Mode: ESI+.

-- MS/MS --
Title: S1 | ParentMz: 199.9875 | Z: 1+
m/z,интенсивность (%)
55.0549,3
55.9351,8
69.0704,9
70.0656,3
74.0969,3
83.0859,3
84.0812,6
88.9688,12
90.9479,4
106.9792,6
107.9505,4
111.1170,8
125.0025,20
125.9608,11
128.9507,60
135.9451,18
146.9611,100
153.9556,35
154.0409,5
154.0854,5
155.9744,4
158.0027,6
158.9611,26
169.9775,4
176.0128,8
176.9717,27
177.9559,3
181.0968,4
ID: Reads as inorganic or metal-containing ion. Confidence 0.80. RT = 5.6 min

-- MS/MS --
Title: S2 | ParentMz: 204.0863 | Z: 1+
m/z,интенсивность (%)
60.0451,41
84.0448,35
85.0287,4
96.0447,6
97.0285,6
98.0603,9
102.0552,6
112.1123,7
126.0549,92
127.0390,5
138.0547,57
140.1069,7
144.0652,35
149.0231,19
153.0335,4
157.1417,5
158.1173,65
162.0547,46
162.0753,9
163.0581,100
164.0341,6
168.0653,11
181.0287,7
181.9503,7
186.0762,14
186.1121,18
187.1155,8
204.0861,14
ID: Composition C8H14NO5+; not identified further. Confidence 1.00. RT = 5.6 min.
Peak assignments: m/z 204.0861 precursor; m/z 186.0762 C8H12NO4+ (H2O lost); m/z 168.0653 C8H10NO3+ (2 H2O lost); m/z 162.0753 C6H12NO4+ (C2H2O lost); m/z 144.0652 C6H10NO3+ (C2H4O2 lost); m/z 138.0547 C7H8NO2+ (CH6O3 lost); m/z 127.0390 C6H7O3+ (C2H7NO2 lost); m/z 126.0549 C6H8NO2+ (C2H6O3 lost); m/z 102.0552 C4H8NO2+ (C4H6O3 lost); m/z 98.0603 C5H8NO+ (C3H6O4 lost); m/z 97.0285 C5H5O2+ (C3H9NO3 lost); m/z 96.0447 C5H6NO+ (C3H8O4 lost); m/z 84.0448 C4H6NO+ (C4H8O4 lost); m/z 60.0451 C2H6NO+ (C6H8O4 lost)

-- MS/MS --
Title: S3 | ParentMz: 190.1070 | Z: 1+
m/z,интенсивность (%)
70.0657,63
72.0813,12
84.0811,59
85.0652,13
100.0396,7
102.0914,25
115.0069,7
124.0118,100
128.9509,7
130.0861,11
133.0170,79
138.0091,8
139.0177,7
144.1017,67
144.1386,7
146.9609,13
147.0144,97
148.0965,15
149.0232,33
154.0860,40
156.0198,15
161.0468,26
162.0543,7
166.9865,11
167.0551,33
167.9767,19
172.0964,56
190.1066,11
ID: Composition C8H16NO4+; not identified further. RT = 5.6 min

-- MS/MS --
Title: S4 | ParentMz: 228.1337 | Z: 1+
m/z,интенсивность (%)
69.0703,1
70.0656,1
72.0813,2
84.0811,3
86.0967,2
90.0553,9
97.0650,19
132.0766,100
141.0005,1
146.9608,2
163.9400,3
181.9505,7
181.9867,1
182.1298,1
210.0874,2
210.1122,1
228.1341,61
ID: Ion formula probably C10H18N3O3+. The call may need more than this one scan. Confidence 0.73. RT = 5.6 min.
Peak assignments: m/z 228.1341 precursor; m/z 132.0766 C4H10N3O2+ (C6H8O lost); m/z 97.0650 C6H9O+ (C4H9N3O2 lost); m/z 90.0553 C3H8NO2+ (C7H10N2O lost)

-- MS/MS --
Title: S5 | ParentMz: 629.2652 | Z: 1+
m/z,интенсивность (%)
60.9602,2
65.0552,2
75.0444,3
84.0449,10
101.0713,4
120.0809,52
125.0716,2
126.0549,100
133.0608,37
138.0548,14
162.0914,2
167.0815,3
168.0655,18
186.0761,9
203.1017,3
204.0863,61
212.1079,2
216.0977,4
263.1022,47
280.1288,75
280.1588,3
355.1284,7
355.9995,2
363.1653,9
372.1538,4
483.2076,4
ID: Small ions: 168.0655 C8H10NO3+, 138.0548 C7H8NO2+, 126.0549 C6H8NO2+, 120.0809 C8H10N+, 84.0449 C4H6NO+. RT = 5.6 min

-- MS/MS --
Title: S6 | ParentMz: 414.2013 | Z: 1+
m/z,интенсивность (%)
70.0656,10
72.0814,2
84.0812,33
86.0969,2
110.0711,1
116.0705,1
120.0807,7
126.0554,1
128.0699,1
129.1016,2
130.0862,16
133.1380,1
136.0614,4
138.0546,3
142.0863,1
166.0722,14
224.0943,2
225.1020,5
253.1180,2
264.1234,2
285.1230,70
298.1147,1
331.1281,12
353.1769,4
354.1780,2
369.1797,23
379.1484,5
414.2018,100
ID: Ion formula probably C22H28N3O5+. Confidence 0.64. RT = 5.6 min.
Peak assignments: m/z 414.2018 precursor; m/z 331.1281 C17H19N2O5+ (C5H9N lost); m/z 285.1230 C16H17N2O3+ (C6H11NO2 lost); m/z 225.1020 C14H13N2O+ (C8H15NO4 lost); m/z 136.0614 C4H10NO4+; m/z 130.0862 C6H12NO2+; m/z 120.0807 C8H10N+; m/z 84.0812 C5H10N+; m/z 70.0656 C4H8N+

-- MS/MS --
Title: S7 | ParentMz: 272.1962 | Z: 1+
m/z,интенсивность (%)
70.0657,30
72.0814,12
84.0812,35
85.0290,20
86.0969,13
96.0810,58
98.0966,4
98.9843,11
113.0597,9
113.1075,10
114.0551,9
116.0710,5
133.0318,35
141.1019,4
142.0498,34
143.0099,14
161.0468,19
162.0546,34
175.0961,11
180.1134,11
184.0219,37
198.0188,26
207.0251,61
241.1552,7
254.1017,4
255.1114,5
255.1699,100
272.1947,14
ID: C13H26N3O3+; most likely C13H25N3O3 as [M+H]+. No structure assigned. Confidence 0.77. RT = 5.6 min.
Peak assignments: m/z 272.1947 precursor; m/z 255.1699 C13H23N2O3+ (NH3 lost); m/z 241.1552 C12H21N2O3+ (CH5N lost); m/z 142.0498 C6H8NO3+ (C7H18N2 lost); m/z 141.1019 C7H13N2O+ (C6H13NO2 lost); m/z 116.0710 C5H10NO2+ (C8H16N2O lost); m/z 114.0551 C5H8NO2+ (C8H18N2O lost); m/z 113.1075 C6H13N2+ (C7H13NO3 lost); m/z 113.0597 C6H9O2+ (C7H17N3O lost); m/z 98.0966 C6H12N+ (C7H14N2O3 lost); m/z 96.0810 C6H10N+ (C7H16N2O3 lost); m/z 86.0969 C5H12N+ (C8H14N2O3 lost); m/z 85.0290 C4H5O2+ (C9H21N3O lost); m/z 84.0812 C5H10N+ (C8H16N2O3 lost); m/z 72.0814 C4H10N+; m/z 70.0657 C4H8N+

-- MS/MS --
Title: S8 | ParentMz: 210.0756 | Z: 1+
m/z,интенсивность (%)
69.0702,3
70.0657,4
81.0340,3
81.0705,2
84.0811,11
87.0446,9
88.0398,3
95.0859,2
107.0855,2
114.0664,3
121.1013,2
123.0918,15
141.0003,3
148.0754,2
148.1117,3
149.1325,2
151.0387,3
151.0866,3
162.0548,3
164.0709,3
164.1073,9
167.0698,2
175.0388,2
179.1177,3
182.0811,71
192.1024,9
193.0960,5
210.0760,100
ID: C10H12NO4+; most likely C10H11NO4 as [M+H]+. No structure assigned. Confidence 0.73. RT = 5.6 min.
Peak assignments: m/z 210.0760 precursor; m/z 182.0811 C9H12NO3+ (CO lost); m/z 164.0709 C9H10NO2+ (CH2O2 lost); m/z 151.0387 C8H7O3+ (C2H5NO lost); m/z 87.0446 C4H7O2+ (C6H5NO2 lost); m/z 81.0340 C5H5O+ (C5H7NO3 lost); m/z 70.0657 C4H8N+ (C6H4O4 lost)

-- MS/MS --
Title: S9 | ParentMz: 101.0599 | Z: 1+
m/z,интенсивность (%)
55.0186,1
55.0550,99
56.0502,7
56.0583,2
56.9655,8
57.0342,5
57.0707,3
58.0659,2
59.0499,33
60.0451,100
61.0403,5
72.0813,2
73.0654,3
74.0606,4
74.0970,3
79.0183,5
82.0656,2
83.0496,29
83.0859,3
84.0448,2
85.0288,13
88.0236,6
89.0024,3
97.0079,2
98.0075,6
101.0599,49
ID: [M+H]+ of C5H8O2; best candidate, uncertain: 5-valerolactone, O=C1CCCCO1. Confidence 0.52. RT = 5.6 min.
Peak assignments: m/z 101.0599 precursor; m/z 85.0288 C4H5O2+ (CH4 lost); m/z 83.0496 C5H7O+ (H2O lost); m/z 59.0499 C3H7O+ (C2H2O lost); m/z 57.0342 C3H5O+ (C2H4O lost); m/z 55.0550 C4H7+ (CH2O2 lost)
Ranked candidates for C5H8O2 [M+H]+: 0.52 5-valerolactone, O=C1CCCCO1; 0.05 pent-3-enoic acid, CC=CCC(=O)O; 0.05 Gamma-Valerolactone, CC1CCC(=O)O1; 0.05 3,3-Dimethylacrylic acid, CC(C)=CC(=O)O; 0.33 none of these

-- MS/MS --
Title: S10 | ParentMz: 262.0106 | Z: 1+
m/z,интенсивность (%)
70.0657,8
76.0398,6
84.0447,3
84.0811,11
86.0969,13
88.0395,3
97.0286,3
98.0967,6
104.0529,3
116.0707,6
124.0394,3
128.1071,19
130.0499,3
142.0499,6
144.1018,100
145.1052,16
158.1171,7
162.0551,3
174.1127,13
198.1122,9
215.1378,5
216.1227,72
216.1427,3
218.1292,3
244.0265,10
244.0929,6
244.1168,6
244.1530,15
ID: Small ions: 142.0499 C6H8NO3+. RT = 5.6 min

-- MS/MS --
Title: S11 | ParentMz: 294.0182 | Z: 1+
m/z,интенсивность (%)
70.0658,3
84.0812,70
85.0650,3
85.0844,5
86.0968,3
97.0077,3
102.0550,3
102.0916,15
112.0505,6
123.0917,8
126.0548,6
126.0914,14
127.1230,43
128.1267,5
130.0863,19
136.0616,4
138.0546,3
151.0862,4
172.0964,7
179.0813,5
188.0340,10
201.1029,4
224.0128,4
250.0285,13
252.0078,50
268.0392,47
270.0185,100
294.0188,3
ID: Neutral losses: C2H2O to 252.0078, CO2 to 250.0285. Small ions: 84.0812 C5H10N+. RT = 5.7 min

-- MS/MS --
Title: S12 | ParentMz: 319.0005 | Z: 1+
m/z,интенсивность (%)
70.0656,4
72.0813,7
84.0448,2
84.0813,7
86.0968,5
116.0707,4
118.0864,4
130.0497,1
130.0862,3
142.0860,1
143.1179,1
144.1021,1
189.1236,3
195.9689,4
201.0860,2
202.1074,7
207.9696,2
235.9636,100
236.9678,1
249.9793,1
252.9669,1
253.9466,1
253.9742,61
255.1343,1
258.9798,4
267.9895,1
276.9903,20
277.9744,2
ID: Reads as inorganic or metal-containing ion. Confidence 0.80. RT = 5.7 min

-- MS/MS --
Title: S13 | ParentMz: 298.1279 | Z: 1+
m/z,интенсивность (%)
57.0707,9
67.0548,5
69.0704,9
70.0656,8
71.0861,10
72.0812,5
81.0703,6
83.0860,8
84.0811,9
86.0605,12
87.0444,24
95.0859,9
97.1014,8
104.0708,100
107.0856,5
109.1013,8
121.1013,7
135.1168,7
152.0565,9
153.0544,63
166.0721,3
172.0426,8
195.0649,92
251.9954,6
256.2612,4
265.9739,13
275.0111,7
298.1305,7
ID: Ion formula probably C14H20NO6+. The call may need more than this one scan. Confidence 0.67. RT = 5.7 min.
Peak assignments: m/z 298.1305 precursor; m/z 195.0649 C10H11O4+ (C4H9NO2 lost); m/z 153.0544 C8H9O3+ (C6H11NO3 lost); m/z 135.1168 C10H15+ (C4H5NO6 lost); m/z 121.1013 C9H13+ (C5H7NO6 lost); m/z 109.1013 C8H13+ (C6H7NO6 lost); m/z 107.0856 C8H11+ (C6H9NO6 lost); m/z 104.0708 C4H10NO2+ (C10H10O4 lost); m/z 97.1014 C7H13+; m/z 95.0859 C7H11+; m/z 87.0444 C4H7O2+; m/z 86.0605 C4H8NO+; m/z 84.0811 C5H10N+; m/z 83.0860 C6H11+; m/z 81.0703 C6H9+; m/z 72.0812 C4H10N+; m/z 71.0861 C5H11+; m/z 70.0656 C4H8N+; m/z 69.0704 C5H9+; m/z 67.0548 C5H7+; m/z 57.0707 C4H9+
Ranked candidates for C14H19NO6 [M+H]+: 0.10 O=C(O)C(Cc1ccccc1)NCC1(O)OCC(O)C1O; 0.08 O=C(O)C(Cc1ccccc1)NCC(=O)C(O)C(O)CO; 0.82 none of these

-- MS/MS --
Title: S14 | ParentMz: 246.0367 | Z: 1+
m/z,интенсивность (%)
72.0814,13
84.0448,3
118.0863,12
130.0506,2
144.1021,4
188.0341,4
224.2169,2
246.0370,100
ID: Composition C10H9NNaO5+; not identified further. This ion alone may not settle the call. RT = 5.7 min

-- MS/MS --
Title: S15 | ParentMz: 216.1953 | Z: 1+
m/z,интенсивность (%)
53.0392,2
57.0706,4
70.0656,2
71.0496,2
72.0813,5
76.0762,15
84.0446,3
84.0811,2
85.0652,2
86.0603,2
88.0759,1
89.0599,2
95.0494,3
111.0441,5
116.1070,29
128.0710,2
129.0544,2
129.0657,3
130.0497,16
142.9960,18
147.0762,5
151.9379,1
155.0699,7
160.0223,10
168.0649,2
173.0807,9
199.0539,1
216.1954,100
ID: C12H26NO2+; most likely C12H25NO2 as [M+H]+. No structure assigned. RT = 5.7 min

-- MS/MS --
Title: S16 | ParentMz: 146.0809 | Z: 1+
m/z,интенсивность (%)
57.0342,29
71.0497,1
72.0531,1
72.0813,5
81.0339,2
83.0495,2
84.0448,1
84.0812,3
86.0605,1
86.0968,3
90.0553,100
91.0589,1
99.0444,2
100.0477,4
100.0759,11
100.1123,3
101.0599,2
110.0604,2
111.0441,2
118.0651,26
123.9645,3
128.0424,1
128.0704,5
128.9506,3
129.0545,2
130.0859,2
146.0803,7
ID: Likely N-Propionylalanine, CCC(=O)NC(C)C(=O)O (C6H11NO3, [M+H]+). Class: Carboxylic acids and derivatives. Confidence 0.81. RT = 5.7 min.
Peak assignments: m/z 146.0803 precursor; m/z 128.0704 C6H10NO2+ (H2O lost); m/z 100.0759 C5H10NO+ (CH2O2 lost); m/z 90.0553 C3H8NO2+ (C3H4O lost); m/z 72.0813 C4H10N+ (C2H2O3 lost); m/z 57.0342 C3H5O+ (C3H7NO2 lost)
Ranked candidates for C6H11NO3 [M+H]+: 0.81 N-Propionylalanine, CCC(=O)NC(C)C(=O)O; 0.19 none of these

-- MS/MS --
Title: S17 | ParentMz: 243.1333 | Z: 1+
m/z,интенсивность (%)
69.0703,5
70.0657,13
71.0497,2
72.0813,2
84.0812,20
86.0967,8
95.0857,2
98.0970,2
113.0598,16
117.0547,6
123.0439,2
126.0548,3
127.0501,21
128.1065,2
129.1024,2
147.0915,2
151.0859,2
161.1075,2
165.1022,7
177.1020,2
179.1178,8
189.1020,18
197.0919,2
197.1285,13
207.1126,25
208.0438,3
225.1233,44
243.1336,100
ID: C11H19N2O4+; most likely C11H18N2O4 as [M+H]+. No structure assigned. Confidence 0.70. RT = 5.7 min.
Peak assignments: m/z 243.1336 precursor; m/z 225.1233 C11H17N2O3+ (H2O lost); m/z 207.1126 C11H15N2O2+ (2 H2O lost); m/z 197.1285 C10H17N2O2+ (CH2O2 lost); m/z 197.0919 C9H13N2O3+ (C2H6O lost); m/z 189.1020 C11H13N2O+ (3 H2O lost); m/z 179.1178 C10H15N2O+ (CH2O2 + H2O lost); m/z 177.1020 C10H13N2O+ (CH6O3 lost); m/z 165.1022 C9H13N2O+ (C2H6O3 lost); m/z 161.1075 C10H13N2+ (CH6O4 lost); m/z 151.0859 C8H11N2O+ (C3H8O3 lost); m/z 147.0915 C9H11N2+ (C2H8O4 lost); m/z 129.1024 C6H13N2O+ (C5H6O3 lost); m/z 128.1065 C7H14NO+ (C4H5NO3 lost); m/z 127.0501 C5H7N2O2+ (C6H12O2 lost); m/z 126.0548 C6H8NO2+ (C5H11NO2 lost); m/z 123.0439 C7H7O2+ (C4H12N2O2 lost); m/z 117.0547 C5H9O3+ (C6H10N2O lost); m/z 113.0598 C6H9O2+ (C5H10N2O2 lost); m/z 98.0970 C6H12N+ (C5H7NO4 lost); m/z 95.0857 C7H11+ (C4H8N2O4 lost); m/z 86.0967 C5H12N+ (C6H7NO4 lost); m/z 84.0812 C5H10N+ (C6H9NO4 lost); m/z 72.0813 C4H10N+ (C7H9NO4 lost); m/z 71.0497 C4H7O+ (C7H12N2O3 lost); m/z 70.0657 C4H8N+ (C7H11NO4 lost); m/z 69.0703 C5H9+ (C6H10N2O4 lost)

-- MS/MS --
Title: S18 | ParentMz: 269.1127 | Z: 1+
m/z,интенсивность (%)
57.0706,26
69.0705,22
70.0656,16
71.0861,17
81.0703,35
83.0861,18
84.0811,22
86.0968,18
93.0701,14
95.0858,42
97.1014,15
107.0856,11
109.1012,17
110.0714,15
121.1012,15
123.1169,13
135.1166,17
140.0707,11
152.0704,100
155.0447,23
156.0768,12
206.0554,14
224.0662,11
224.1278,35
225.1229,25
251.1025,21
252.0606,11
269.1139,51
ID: Ion formula probably C12H17N2O5+. The call may need more than this one scan. Confidence 0.74. RT = 5.7 min.
Peak assignments: m/z 269.1139 precursor; m/z 251.1025 C12H15N2O4+ (H2O lost); m/z 225.1229 C11H17N2O3+ (CO2 lost); m/z 155.0447 C6H7N2O3+ (C6H10O2 lost); m/z 152.0704 C8H10NO2+ (C4H7NO3 lost); m/z 140.0707 C7H10NO2+ (C5H7NO3 lost); m/z 135.1166 C10H15+ (C2H2N2O5 lost); m/z 123.1169 C9H15+ (C3H2N2O5 lost); m/z 121.1012 C9H13+ (C3H4N2O5 lost); m/z 109.1012 C8H13+ (C4H4N2O5 lost); m/z 107.0856 C8H11+ (C4H6N2O5 lost); m/z 97.1014 C7H13+ (C5H4N2O5 lost); m/z 95.0858 C7H11+ (C5H6N2O5 lost); m/z 93.0701 C7H9+ (C5H8N2O5 lost); m/z 86.0968 C5H12N+ (C7H5NO5 lost); m/z 84.0811 C5H10N+ (C7H7NO5 lost); m/z 83.0861 C6H11+ (C6H6N2O5 lost); m/z 81.0703 C6H9+ (C6H8N2O5 lost); m/z 71.0861 C5H11+ (C7H6N2O5 lost); m/z 70.0656 C4H8N+ (C8H9NO5 lost); m/z 69.0705 C5H9+; m/z 57.0706 C4H9+
Ranked candidates for C12H16N2O5 [M+H]+: 0.13 COC(=O)C(NC(=O)c1cccc(N)c1O)C(C)O (in silico); 0.87 none of these

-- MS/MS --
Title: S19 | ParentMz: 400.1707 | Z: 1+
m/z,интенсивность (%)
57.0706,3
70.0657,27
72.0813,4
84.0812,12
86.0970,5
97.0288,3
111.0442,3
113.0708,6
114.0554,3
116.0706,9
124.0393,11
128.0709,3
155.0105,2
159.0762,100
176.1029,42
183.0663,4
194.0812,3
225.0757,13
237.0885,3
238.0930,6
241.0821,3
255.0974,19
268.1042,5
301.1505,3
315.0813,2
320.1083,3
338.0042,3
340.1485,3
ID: Ranked ion formulas (unconfirmed): C17H26N3O8+, score 0.42. Small ions: 159.0762 C6H11N2O3+, 124.0393 C6H6NO2+, 116.0706 C5H10NO2+, 113.0708 C5H9N2O+, 84.0812 C5H10N+. RT = 5.7 min

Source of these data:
Organism: Mus musculus
Study design: Study of the effect of hyperoside (hyperin) on lipid metabolism in high-fat diet fed mice, using a multi-omics strategy including metabolomics, transcriptomics and gut flora analysis.
This injection: treatment: high-fat diet
Data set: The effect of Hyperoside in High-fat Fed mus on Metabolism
